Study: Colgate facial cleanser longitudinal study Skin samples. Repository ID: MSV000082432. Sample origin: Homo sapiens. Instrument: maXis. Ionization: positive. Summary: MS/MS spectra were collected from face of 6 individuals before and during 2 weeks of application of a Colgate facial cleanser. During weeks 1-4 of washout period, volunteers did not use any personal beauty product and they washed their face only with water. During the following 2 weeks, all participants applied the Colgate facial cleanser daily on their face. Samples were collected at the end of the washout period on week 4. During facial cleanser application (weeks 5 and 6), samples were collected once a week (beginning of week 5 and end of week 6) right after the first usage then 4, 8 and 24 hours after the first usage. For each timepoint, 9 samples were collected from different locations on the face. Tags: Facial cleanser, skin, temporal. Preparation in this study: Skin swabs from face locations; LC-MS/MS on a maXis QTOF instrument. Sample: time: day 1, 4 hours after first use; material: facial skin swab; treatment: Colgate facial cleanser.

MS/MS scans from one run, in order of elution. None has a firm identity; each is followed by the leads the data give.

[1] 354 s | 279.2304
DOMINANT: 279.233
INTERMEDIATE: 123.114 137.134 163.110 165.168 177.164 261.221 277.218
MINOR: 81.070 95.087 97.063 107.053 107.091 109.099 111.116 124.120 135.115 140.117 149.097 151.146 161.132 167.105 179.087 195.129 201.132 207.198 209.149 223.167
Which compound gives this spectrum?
Ion formula C18H31O2+; adduct and structure open.

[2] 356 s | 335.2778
DOMINANT: 335.278 [C18H39O5+ precursor]
INTERMEDIATE: 133.087 177.113 195.121 [C8H19O5+ loss of C10H20]
MINOR: 85.102 89.059 93.066 99.125 107.069 [C4H11O3+] 109.095 134.094 151.113 185.184 190.129 193.154 196.125 197.122 227.088 255.220 265.139 273.232 299.219 318.204
What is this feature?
Ion C18H39O5+, likely [M+H]+ of C18H38O5; structure open. A better scan would help confirm this. (p = 0.89).
Chance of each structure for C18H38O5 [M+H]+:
- 0.31 2-[2-[2-(2-decoxyethoxy)ethoxy]ethoxy]ethanol, CCCCCCCCCCOCCOCCOCCOCCO
- 0.03 2-[2-[2-[2-(3-methylnonoxy)ethoxy]ethoxy]ethoxy]ethanol, CCCCCCC(C)CCOCCOCCOCCOCCO
- 0.03 2-[2-[2-[2-(2-methylnonoxy)ethoxy]ethoxy]ethoxy]ethanol, CCCCCCCC(C)COCCOCCOCCOCCO
- 0.03 2-[2-[2-[2-(6-methylnonoxy)ethoxy]ethoxy]ethoxy]ethanol, CCCC(C)CCCCCOCCOCCOCCOCCO
- 0.60 none of these

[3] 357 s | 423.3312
DOMINANT: 283.174 [C12H27O7+ loss of C10H20] 423.328 [C22H47O7+ precursor]
INTERMEDIATE: 89.058 133.085 [C6H13O3+] 177.110 221.138 [C10H21O5+] 229.217 [C14H29O2+ loss of C8H18O5] 273.241 [C16H33O3+ loss of C6H14O4]
MINOR: 85.101 [C6H13+] 90.064 99.115 134.084 141.160 149.128 178.112 185.188 186.192 195.119 230.219 237.050 239.151 274.257 322.299 335.279 [C18H39O5+ loss of C4H8O2] 336.280 341.262 361.163 379.297
What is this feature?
Ion C22H47O7+, likely [M+H]+ of C22H46O7; structure open. A better scan would help confirm this. (p = 0.78).
Chance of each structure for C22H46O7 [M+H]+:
- 0.27 CCCCCCCCCCOCCOCCOCCOCCOCCOCCO
- 0.06 OCCCCCCCCCCCCOCCOCCOCCOCCOCCO
- 0.03 CCCCCC(CCCC)OCCOCCOCCOCCOCCOCCO
- 0.64 none of these

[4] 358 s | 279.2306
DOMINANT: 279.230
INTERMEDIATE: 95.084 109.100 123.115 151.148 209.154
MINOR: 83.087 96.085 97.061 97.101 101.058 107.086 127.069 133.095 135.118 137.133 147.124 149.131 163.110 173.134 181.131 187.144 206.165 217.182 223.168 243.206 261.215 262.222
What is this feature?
Ion C18H31O2+, likely [M+H]+ of C18H30O2; structure open.

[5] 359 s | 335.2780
DOMINANT: 335.276 [C18H39O5+ precursor]
INTERMEDIATE: 89.059 133.084 195.123 [C8H19O5+ loss of C10H20] 229.211
MINOR: 85.101 [C6H13+] 90.059 99.119 107.069 [C4H11O3+] 134.081 137.023 161.095 177.115 185.189 [C12H25O+ loss of C6H14O4] 186.189 187.035 196.123 201.019 202.046 230.224 231.188 256.227 271.163 281.094 290.182 295.224 301.174
Annotation?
Ion C18H39O5+, likely [M+H]+ of C18H38O5; structure open. A better scan would help confirm this. (p = 0.89).
Chance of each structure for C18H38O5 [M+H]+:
- 0.31 2-[2-[2-(2-decoxyethoxy)ethoxy]ethoxy]ethanol, CCCCCCCCCCOCCOCCOCCOCCO
- 0.03 2-[2-[2-[2-(2-methylnonoxy)ethoxy]ethoxy]ethoxy]ethanol, CCCCCCCC(C)COCCOCCOCCOCCO
- 0.66 none of these

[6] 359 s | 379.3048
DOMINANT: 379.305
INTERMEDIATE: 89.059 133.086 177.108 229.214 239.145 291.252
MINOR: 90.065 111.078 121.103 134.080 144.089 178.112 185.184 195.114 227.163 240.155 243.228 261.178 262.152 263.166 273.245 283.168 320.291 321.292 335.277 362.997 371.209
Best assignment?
Ion formula probably C20H43O6+.

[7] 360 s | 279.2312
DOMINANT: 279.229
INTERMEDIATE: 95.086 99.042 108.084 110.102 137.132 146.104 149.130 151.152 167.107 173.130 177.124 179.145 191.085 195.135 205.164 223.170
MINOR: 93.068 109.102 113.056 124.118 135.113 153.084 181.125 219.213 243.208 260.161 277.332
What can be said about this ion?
Neutral losses: C4H8 to 223.170. Fragments with one fitting formula: 95.086 C7H11+.

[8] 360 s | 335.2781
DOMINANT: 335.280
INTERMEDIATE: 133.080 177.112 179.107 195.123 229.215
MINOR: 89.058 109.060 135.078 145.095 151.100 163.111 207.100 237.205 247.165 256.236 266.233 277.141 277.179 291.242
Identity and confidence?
Ion C18H39O5+, likely [M+H]+ of C18H38O5; structure open.

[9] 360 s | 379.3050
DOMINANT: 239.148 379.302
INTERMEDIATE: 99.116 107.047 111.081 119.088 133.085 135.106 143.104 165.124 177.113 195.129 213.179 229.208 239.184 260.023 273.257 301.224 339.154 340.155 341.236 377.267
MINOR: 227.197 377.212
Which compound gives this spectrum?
Ion formula C20H43O6+; adduct and structure open. A better scan would help confirm this.

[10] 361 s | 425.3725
DOMINANT: 322.310 [C21H40NO+ loss of C4H9NO2]
INTERMEDIATE: 323.314 425.374 [C25H49N2O3+ precursor]
MINOR: 423.328
What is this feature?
[M+H]+ of C25H48N2O3; a weak lead is CCCCCCCCC=CCCCCCCCC(=O)NCCC[N+](C)(C)CC(=O)[O-] or something close to it. (p = 0.69).
Chance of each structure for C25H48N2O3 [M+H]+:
- 0.69 CCCCCCCCC=CCCCCCCCC(=O)NCCC[N+](C)(C)CC(=O)[O-]
- 0.31 none of these

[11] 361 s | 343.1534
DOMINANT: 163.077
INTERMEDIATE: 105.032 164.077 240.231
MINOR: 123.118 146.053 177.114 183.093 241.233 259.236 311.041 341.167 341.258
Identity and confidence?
Ion formula C20H23O5+; adduct and structure open. A better scan would help confirm this.

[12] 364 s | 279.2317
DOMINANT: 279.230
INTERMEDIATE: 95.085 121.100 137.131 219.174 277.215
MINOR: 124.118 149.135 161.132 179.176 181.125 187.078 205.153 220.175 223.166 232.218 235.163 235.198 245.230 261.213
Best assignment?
Ion C18H31O2+, likely [M+H]+ of C18H30O2; structure open.

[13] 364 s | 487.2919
DOMINANT: 407.339 [C22H47O6+ loss of SO3]
INTERMEDIATE: 134.090 137.131 177.113 [C8H17O4+] 239.150 [C10H23O6+] 408.339 485.304
MINOR: 89.054 99.045 [C5H7O2+] 118.089 133.082 161.128 173.135 [C10H21S+] 214.234 220.966 221.141 231.107 257.250 277.217 279.212 309.293 333.187 387.235 [C20H35O7+ loss of C2H12O2S] 421.173 445.184 467.328 484.390 485.250
Identity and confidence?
Ion formula probably C22H47O9S+. (p = 0.58).
Chance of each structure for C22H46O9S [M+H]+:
- 0.20 C12-alkyl-5-ethoxy-sulfate, CCCCCCCCCCCCOCCOCCOCCOCCOCCOS(=O)(=O)O
- 0.80 none of these

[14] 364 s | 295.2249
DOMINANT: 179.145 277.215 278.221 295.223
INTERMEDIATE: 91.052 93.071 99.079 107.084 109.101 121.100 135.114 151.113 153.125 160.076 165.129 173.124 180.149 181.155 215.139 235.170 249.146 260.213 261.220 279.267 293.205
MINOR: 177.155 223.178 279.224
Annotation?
Neutral losses: H2O to 277.215. Fragments with one fitting formula: 109.101 C8H13+, 93.071 C7H9+.

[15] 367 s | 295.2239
DOMINANT: 277.216 [C18H29O2+ loss of H2O]
INTERMEDIATE: 137.097 [C9H13O+ loss of C9H18O2] 149.131 [C11H17+ loss of C7H14O3] 167.103 179.136 241.187 278.224 295.227 [C18H31O3+ precursor]
MINOR: 93.069 [C7H9+] 99.075 109.095 113.094 117.071 121.101 [C9H13+ loss of C9H18O3] 135.080 [C9H11O+ loss of C9H20O2] 135.116 [C10H15+ loss of C8H16O3] 139.076 149.098 163.148 [C12H19+ loss of C6H12O3] 173.132 175.150 177.119 180.136 181.124 193.122 [C12H17O2+ loss of C6H14O] 199.146 [C15H19+ loss of C3H12O3] 259.207 [C18H27O+ loss of 2 H2O] 279.239
What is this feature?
Ion C18H31O3+, likely [M+H]+ of C18H30O3; structure open. A better scan would help confirm this. (p = 0.84)

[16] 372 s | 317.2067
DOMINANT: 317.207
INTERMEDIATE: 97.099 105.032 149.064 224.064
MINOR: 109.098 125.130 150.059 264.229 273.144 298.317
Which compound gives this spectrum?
Ion formula probably C18H30NaO3+. A better scan would help confirm this.

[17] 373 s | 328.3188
DOMINANT: 310.309 [C20H40NO+ loss of H2O]
INTERMEDIATE: 280.300 [C19H38N+ loss of CH4O2] 311.310 328.317 [C20H42NO2+ precursor]
MINOR: 108.089 109.068 145.100 149.134 165.091 173.116 183.169 203.141 210.111 237.221 239.153 249.147 249.179 293.291 300.804 308.212 309.255 312.313
Annotation?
Ion formula probably C20H42NO2+. (p = 0.84).
Chance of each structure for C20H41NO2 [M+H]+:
- 0.10 N,N-Dimethylsphingosine, CCCCCCCCCCCCCC=CC(O)C(CO)N(C)C
- 0.04 6-(tetradecylamino)hexanoic acid, CCCCCCCCCCCCCCNCCCCCC(=O)O
- 0.86 none of these

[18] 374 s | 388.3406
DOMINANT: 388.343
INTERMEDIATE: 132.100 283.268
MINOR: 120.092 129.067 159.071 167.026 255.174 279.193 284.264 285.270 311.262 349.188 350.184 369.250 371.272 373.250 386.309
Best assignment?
Ion formula C22H46NO4+; adduct and structure open. A better scan would help confirm this.

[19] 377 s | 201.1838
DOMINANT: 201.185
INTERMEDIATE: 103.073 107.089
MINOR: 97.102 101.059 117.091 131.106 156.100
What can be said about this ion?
Ion C12H25O2+, likely [M+H]+ of C12H24O2; structure open.
